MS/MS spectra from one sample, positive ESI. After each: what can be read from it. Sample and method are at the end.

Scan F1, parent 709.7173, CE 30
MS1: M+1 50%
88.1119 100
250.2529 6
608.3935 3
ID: Small ions: 88.1119 C5H14N+. Candidate ion formulas, none certain: C45H93N2O3+ 0.47. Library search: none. Eluted at 18.3 min.

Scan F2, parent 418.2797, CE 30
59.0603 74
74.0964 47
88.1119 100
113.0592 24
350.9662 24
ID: Best ion formula, uncertain: C21H40NO7+. A better scan would help confirm this. (p = 0.83) The spectrum may be mixed. Eluted at 18.3 min.
Peak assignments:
  113.0592 C6H9O2+
  88.1119 C5H14N+
  74.0964 C4H12N+

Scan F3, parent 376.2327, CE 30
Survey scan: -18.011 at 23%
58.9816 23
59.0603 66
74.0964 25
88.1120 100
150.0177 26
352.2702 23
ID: Best ion formula, uncertain: C18H34NO7+. This ion alone may not settle the call. (p = 0.63). Eluted at 18.3 min.
Peak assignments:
  150.0177 C7H4NO3+
  88.1120 C5H14N+
  74.0964 C4H12N+

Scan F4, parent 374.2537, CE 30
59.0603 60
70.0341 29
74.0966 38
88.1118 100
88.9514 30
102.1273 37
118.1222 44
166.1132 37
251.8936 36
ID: Best ion formula, uncertain: C19H36NO6+. A better scan would help confirm this. (p = 0.83) The spectrum may be mixed. Eluted at 18.3 min.
Peak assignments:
  118.1222 C6H16NO+
  102.1273 C6H16N+
  88.1118 C5H14N+
  74.0966 C4H12N+

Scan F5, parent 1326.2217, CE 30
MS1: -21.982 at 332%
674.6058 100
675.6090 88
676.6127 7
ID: Composition C82H162N2NaO8+; not identified further. This ion alone may not settle the call. Some main peaks are unassigned, so the spectrum may be mixed. Eluted at 18.3 min.

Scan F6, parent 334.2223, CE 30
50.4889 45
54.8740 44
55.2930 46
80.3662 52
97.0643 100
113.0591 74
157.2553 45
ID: Composition C16H32NO6+; not identified further. A better scan would help confirm this. Some main peaks are unassigned, so the spectrum may be mixed. The spectrum may be mixed. Eluted at 18.3 min.

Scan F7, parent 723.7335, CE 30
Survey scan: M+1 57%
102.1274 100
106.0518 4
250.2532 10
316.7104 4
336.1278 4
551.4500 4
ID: Candidate ion formulas, none certain: C46H95N2O3+ 0.82. Top candidate: [M+H]+ of C46H94N2O3. Under C46H95N2O3+: fragments: 250.2532 C17H32N+, 102.1274 C6H16N+. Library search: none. Eluted at 18.3 min.

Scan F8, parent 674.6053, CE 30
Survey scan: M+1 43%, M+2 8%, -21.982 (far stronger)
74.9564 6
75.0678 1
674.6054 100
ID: Composition C41H81NNaO4+; not identified further. This ion alone may not settle the call. Eluted at 18.3 min.

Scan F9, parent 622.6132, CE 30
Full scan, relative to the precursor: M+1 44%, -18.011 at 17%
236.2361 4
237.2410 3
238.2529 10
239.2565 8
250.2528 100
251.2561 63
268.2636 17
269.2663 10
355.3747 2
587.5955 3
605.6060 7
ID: Likely formula C40H79NO3 ([M+H]+, ion C40H80NO3+). Class: Sphingolipids. (p = 0.98). Eluted at 18.3 min.
Peak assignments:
  268.2636 C17H34NO+
  250.2528 C17H32N+
  238.2529 C16H32N+

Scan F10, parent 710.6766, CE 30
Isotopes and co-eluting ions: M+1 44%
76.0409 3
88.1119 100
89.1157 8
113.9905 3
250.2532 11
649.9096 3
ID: Small ions: 88.1119 C5H14N+. Candidate ion formulas, none certain: C43H88N3O4+ 0.10. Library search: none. Eluted at 18.3 min.

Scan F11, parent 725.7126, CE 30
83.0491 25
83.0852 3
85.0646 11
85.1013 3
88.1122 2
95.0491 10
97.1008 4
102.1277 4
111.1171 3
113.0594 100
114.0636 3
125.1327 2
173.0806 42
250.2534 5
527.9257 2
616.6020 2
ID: Small ions: 173.0806 C8H13O4+, 113.0594 C6H9O2+, 95.0491 C6H7O+, 85.0646 C5H9O+, 83.0491 C5H7O+. No formula scored well. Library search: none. The spectrum may be mixed. Eluted at 18.3 min.

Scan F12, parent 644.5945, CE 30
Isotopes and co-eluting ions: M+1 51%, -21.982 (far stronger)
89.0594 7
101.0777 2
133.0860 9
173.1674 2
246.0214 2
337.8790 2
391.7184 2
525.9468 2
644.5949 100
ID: A weak lead: Cer 40:1;O2, C40H79NO3, [M+Na]+. A better scan would help confirm this. (p = 0.66). Eluted at 18.3 min.

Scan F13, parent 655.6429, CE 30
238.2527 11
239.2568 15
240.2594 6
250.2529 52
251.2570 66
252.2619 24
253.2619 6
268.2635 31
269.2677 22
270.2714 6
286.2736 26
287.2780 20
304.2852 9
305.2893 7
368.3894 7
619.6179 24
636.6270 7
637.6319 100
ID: Mass differences fit H2O to 637.6319. No formula scored well. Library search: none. The spectrum may be mixed. Eluted at 18.3 min.

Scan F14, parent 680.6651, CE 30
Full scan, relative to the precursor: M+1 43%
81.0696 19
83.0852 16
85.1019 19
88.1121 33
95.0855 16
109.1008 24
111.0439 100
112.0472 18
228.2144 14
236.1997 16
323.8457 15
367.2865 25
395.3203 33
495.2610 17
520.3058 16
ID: Small ions: 111.0439 C6H7O2+, 109.1008 C8H13+, 95.0855 C7H11+, 88.1121 C5H14N+, 83.0852 C6H11+, 81.0696 C6H9+. No formula scored well. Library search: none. Eluted at 18.3 min.

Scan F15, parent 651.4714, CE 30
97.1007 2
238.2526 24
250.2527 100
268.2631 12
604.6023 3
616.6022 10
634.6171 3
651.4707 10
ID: Candidate ion formulas, none certain: C33H68N2O8P+ 0.13. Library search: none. The spectrum may be mixed. Eluted at 18.3 min.

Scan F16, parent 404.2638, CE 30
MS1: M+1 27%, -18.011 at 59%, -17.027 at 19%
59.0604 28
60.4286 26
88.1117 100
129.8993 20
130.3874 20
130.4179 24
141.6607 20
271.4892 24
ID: Best ion formula, uncertain: C20H38NO7+. A better scan would help confirm this. Some main peaks are unassigned, so the spectrum may be mixed. Eluted at 18.3 min.

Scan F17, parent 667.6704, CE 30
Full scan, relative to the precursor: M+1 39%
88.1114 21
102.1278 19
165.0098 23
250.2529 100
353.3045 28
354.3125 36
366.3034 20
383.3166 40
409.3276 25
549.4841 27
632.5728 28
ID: A weak lead: Cer 42:1;O2, C42H83NO3, [M+NH4]+. (p = 0.59). Eluted at 18.3 min.
Peak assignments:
  353.3045 C22H41O3+
  250.2529 C17H32N+
  102.1278 C6H16N+
  88.1114 C5H14N+

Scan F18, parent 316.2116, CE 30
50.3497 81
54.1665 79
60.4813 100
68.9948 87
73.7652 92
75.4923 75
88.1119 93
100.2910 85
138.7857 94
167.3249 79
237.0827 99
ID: Composition C16H30NO5+; not identified further. A better scan would help confirm this. Some main peaks are unassigned, so the spectrum may be mixed. Eluted at 18.3 min.

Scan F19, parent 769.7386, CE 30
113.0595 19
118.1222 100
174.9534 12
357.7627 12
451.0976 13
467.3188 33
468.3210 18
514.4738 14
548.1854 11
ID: Small ions: 118.1222 C6H16NO+, 113.0595 C6H9O2+. No formula scored well. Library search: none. The spectrum may be mixed. Eluted at 18.3 min.

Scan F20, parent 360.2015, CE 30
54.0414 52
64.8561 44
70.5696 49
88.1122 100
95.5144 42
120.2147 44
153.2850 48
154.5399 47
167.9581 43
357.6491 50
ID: Best ion formula, uncertain: C17H30NO7+. This ion alone may not settle the call. Some main peaks are unassigned, so the spectrum may be mixed. The spectrum may be mixed. Eluted at 18.3 min.

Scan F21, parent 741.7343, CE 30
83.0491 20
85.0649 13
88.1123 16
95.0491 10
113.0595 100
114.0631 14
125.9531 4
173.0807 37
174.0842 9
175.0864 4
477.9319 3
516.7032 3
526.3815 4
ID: Small ions: 173.0807 C8H13O4+, 113.0595 C6H9O2+, 95.0491 C6H7O+, 88.1123 C5H14N+, 85.0649 C5H9O+, 83.0491 C5H7O+. No formula scored well. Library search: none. The spectrum may be mixed. Eluted at 18.3 min.

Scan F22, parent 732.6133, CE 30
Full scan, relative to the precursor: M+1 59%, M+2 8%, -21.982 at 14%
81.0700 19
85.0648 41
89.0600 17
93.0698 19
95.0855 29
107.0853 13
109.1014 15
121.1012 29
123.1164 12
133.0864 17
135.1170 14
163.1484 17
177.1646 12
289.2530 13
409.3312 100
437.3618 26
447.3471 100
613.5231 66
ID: Likely formula C45H78O6 ([M+NH4]+, ion C45H82NO6+). (p = 0.88). Eluted at 18.3 min.
Peak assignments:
  447.3471 C28H47O4+
  437.3618 C27H49O4+
  409.3312 C25H45O4+
  289.2530 C20H33O+
  163.1484 C12H19+
  135.1170 C10H15+
  123.1164 C9H15+
  121.1012 C9H13+
  109.1014 C8H13+
  107.0853 C8H11+
  95.0855 C7H11+
  93.0698 C7H9+
  85.0648 C5H9O+
  81.0700 C6H9+

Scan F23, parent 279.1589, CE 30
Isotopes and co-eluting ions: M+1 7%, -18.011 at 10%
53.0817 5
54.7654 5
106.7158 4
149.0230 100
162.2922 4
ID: Composition C16H23O4+; not identified further. Class: Benzene and substituted derivatives. A better scan would help confirm this. (p = 0.98). Eluted at 18.3 min.
Peak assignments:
  149.0230 C8H5O3+
Candidates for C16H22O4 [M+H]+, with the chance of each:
  Dibutyl phthalate, CCCCOC(=O)c1ccccc1C(=O)OCCCC (0.24)
  Diisobutyl phthalate, CC(C)COC(=O)c1ccccc1C(=O)OCC(C)C (0.15)
  Octyl hydrogen phthalate, CCCCCCCCOC(=O)c1ccccc1C(=O)O (0.03)
  other (0.58)

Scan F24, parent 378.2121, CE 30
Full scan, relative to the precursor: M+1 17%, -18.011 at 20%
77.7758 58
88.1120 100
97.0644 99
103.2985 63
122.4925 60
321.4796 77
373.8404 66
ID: Best ion formula, uncertain: C17H32NO8+. A better scan would help confirm this. Some main peaks are unassigned, so the spectrum may be mixed. Eluted at 18.3 min.

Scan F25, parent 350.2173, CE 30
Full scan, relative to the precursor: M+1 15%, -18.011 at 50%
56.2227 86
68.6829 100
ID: Composition C16H32NO7+; not identified further. A better scan would help confirm this. Some main peaks are unassigned, so the spectrum may be mixed. Eluted at 18.3 min.

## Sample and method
Sample origin: Caenorhabditis elegans
Mass spectrometer: Thermo Orbitrap ID-X Tribrid
Time: day 1 adult
Medium: NGM plates with OP50, 51 mM NaCl
Genotype: wild type
Material: whole worms (day 1 adults)
Method: positive mode lipidomics, C18
Sample: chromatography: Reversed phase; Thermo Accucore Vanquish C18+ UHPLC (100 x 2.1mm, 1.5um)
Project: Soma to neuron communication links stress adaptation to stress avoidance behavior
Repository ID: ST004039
